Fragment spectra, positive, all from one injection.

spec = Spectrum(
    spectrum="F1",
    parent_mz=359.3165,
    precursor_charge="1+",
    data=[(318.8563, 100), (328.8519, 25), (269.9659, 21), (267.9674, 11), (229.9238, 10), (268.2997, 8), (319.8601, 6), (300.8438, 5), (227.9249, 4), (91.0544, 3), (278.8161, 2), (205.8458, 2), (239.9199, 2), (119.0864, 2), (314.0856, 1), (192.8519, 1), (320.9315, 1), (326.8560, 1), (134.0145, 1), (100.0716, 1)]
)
Best ion formula, uncertain: C21H43O4+. A better scan would help confirm this. Much of the strong signal is not assigned to this ion. Retention time: 1708 s.

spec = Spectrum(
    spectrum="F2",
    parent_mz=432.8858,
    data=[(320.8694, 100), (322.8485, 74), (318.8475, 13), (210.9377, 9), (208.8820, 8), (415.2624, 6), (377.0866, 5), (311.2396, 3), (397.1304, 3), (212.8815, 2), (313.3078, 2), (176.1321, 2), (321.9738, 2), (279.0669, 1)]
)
Likely inorganic or metal-containing ion. (p = 0.80). Retention time: 1711 s.

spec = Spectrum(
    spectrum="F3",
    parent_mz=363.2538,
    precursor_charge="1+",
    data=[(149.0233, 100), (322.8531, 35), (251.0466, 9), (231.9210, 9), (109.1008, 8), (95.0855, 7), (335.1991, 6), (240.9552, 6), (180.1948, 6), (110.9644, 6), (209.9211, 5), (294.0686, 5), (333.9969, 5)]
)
Tentatively Diheptyl phthalate, CCCCCCCOC(=O)c1ccccc1C(=O)OCCCCCCC or a related isomer (C22H34O4, [M+H]+). A better scan would help confirm this. (p = 0.56). Retention time: 1715 s.
Chance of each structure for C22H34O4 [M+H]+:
Diheptyl phthalate, CCCCCCCOC(=O)c1ccccc1C(=O)OCCCCCCC 18%
Diisoheptyl phthalate, CC(C)CCCCOC(=O)c1ccccc1C(=O)OCCCCC(C)C 6%
2-tetradecoxycarbonylbenzoic acid, CCCCCCCCCCCCCCOC(=O)c1ccccc1C(=O)O 3%
diheptan-3-yl benzene-1,2-dicarboxylate, CCCCC(CC)OC(=O)c1ccccc1C(=O)OC(CC)CCCC 3%
2-(12-methyltridecoxycarbonyl)benzoic acid, CC(C)CCCCCCCCCCCOC(=O)c1ccccc1C(=O)O 3%
none of these 67%
Peak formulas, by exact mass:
149.0233 C8H5O3+
109.1008 C8H13+
95.0855 C7H11+

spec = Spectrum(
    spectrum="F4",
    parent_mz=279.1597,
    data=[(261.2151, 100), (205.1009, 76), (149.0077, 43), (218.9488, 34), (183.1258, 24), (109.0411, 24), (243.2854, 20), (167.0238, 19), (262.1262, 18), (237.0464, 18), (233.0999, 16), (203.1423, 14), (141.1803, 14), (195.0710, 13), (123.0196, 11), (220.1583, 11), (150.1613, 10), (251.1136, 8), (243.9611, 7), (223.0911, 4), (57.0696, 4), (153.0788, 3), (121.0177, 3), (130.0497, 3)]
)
Ion formula C16H23O4+; adduct and structure open. A better scan would help confirm this. Much of the strong signal is not assigned to this ion. Retention time: 1732 s.

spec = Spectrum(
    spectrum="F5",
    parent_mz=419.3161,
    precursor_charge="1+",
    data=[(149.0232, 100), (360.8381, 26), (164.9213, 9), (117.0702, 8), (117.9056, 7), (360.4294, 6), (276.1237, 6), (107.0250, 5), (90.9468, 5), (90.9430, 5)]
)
Ion formula C26H43O4+; adduct and structure open. A better scan would help confirm this. (p = 0.94). Retention time: 1733 s.
Chance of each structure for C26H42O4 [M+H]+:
Diisononyl phthalate, CC(C)CCCCCCOC(=O)c1ccccc1C(=O)OCCCCCCC(C)C 21%
Octyl decyl phthalate, CCCCCCCCCCOC(=O)c1ccccc1C(=O)OCCCCCCCC 4%
Dinonyl phthalate, CCCCCCCCCOC(=O)c1ccccc1C(=O)OCCCCCCCCC 3%
Di(2-nonyl) phthalate, CCCCCCCC(C)OC(=O)c1ccccc1C(=O)OC(C)CCCCCCC 3%
none of these 69%
Peak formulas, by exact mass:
149.0232 C8H5O3+
117.0702 C9H9+

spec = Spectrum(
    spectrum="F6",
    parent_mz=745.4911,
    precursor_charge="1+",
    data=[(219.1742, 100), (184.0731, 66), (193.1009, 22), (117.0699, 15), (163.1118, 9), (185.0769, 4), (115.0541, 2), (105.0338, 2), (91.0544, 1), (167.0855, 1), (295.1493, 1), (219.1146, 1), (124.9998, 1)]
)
Formula candidates: C42H70N2O7P+ (100% of fragment height). Low-mass fragments fit 163.1118 C11H15O+, 117.0699 C9H9+. Retention time: 1744 s.

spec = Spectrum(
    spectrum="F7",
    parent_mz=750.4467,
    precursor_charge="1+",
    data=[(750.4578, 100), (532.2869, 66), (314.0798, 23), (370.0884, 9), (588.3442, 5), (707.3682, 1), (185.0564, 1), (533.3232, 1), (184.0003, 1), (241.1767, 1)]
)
Best ion formula, uncertain: C44H61N3NaO6+. A better scan would help confirm this. Retention time: 1747 s.

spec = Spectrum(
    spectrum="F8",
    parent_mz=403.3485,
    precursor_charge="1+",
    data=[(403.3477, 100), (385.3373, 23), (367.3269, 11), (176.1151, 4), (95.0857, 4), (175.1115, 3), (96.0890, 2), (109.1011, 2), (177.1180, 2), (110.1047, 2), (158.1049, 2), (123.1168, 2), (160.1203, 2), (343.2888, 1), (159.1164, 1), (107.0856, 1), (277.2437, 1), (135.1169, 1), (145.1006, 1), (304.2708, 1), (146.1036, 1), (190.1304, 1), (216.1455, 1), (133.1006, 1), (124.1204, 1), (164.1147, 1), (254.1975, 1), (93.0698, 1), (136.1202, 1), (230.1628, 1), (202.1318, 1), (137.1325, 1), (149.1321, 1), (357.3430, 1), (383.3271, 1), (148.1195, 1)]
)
Neutral losses: H2O to 385.3373, 2 H2O to 367.3269. Low-mass fragments fit 159.1164 C12H15+, 135.1169 C10H15+, 123.1168 C9H15+, 109.1011 C8H13+, 107.0856 C8H11+, 95.0857 C7H11+. Retention time: 1747 s.

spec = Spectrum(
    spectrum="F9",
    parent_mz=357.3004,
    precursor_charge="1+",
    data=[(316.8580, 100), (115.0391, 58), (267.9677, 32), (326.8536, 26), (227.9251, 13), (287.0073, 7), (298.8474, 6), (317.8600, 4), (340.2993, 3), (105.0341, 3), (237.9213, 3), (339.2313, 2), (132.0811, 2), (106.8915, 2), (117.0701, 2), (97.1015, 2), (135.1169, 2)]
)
Best ion formula, uncertain: C21H41O4+. Much of the strong signal is not assigned to this ion. Retention time: 1755 s.

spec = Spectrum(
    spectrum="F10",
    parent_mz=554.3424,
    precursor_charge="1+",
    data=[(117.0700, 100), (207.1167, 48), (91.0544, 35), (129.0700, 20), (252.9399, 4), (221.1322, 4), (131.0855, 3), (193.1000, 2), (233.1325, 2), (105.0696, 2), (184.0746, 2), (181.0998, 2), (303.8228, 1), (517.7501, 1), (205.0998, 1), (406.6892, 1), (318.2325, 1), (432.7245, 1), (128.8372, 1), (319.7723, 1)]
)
Low-mass fragments fit 129.0700 C10H9+, 117.0700 C9H9+, 91.0544 C7H7+. Possible markers: 91.0544 (benzyl or tropylium). Retention time: 1766 s.

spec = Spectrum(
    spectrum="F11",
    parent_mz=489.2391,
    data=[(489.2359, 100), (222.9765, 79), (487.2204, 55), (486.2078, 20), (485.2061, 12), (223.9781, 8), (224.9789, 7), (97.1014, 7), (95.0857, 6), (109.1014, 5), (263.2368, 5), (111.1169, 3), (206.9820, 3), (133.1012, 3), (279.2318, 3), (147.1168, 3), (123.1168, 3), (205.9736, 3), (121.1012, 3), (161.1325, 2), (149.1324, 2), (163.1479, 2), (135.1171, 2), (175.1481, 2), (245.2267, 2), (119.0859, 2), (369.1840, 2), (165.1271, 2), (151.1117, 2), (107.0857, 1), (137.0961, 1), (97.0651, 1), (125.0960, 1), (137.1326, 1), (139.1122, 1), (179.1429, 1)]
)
Low-mass fragments fit 109.1014 C8H13+, 97.1014 C7H13+, 95.0857 C7H11+. Retention time: 1778 s.

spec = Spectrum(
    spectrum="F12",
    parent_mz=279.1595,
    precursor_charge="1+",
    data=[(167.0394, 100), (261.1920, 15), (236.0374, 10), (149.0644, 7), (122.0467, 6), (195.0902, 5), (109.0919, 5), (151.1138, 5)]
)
Ion formula C16H23O4+; adduct and structure open. A better scan would help confirm this. Much of the strong signal is not assigned to this ion. Retention time: 1790 s.

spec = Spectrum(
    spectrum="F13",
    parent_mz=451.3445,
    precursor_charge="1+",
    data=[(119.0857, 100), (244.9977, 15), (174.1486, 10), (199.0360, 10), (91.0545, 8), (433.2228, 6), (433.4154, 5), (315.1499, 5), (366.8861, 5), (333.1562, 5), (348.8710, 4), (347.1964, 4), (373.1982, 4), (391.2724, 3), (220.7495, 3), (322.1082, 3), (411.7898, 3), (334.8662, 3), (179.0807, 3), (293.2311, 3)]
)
Low-mass fragments fit 119.0857 C9H11+, 91.0545 C7H7+. Retention time: 1795 s.

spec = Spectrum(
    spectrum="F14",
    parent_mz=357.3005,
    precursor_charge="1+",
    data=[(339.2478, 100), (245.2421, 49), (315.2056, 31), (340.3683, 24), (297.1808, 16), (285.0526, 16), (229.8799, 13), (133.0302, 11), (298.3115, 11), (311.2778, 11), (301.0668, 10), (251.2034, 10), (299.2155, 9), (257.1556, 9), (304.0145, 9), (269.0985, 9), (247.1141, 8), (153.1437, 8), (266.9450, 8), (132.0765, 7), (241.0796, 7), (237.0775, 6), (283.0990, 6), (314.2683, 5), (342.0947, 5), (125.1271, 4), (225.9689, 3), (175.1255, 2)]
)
Ion formula C21H41O4+; adduct and structure open. A better scan would help confirm this. Retention time: 1819 s.

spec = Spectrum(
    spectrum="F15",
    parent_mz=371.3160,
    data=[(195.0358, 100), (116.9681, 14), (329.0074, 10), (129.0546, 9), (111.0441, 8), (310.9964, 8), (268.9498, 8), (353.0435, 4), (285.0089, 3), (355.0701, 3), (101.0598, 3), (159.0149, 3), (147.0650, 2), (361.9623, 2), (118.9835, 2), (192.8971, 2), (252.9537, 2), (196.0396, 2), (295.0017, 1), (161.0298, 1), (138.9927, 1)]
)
Ion formula C22H43O4+; adduct and structure open. A better scan would help confirm this. Much of the strong signal is not assigned to this ion. Retention time: 1820 s.

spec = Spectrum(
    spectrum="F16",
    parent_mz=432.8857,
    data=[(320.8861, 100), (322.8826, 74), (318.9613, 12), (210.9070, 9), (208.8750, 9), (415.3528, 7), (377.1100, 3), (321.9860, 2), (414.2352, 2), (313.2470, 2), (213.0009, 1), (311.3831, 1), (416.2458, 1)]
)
Likely inorganic or metal-containing ion. A better scan would help confirm this. (p = 0.78). Retention time: 1822 s.

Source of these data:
Species: Homo sapiens
MS platform: LTQ Orbitrap Velos
Method: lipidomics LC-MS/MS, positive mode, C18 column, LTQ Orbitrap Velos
Material: cultured lung cells, lipid extract
Extract: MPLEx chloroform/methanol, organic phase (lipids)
Strain: Calu-3
Time: 0 h
Treatment: mock infection
Dataset: Human Calu-3 cell lipidome response to H1N1
